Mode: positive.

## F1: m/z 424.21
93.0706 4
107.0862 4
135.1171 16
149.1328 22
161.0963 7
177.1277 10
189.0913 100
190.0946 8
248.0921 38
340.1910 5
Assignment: Fragments with one fitting formula: 149.1328 C11H17+. It comes off at 2438 s.

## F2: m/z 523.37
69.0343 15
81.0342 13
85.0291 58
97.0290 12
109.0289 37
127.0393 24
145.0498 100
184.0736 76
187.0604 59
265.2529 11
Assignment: Fragments with one fitting formula: 127.0393 C6H7O3+, 109.0289 C6H5O2+, 97.0290 C5H5O2+, 85.0291 C4H5O2+, 81.0342 C5H5O+, 69.0343 C4H5O+. It comes off at 2439 s.

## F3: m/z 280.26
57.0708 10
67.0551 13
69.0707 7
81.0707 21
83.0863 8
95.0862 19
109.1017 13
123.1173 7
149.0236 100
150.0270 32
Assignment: Fragments with one fitting formula: 69.0707 C5H9+, 67.0551 C5H7+, 57.0708 C4H9+. It comes off at 2442 s.

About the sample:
Sample origin: Aspergillus aculeatus
Mass spectrometer: Q Exactive
Study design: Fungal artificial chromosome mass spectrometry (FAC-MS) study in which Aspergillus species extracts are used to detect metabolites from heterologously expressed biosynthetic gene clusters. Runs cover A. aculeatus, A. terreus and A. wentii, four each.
Project: FAC-MS A terreus
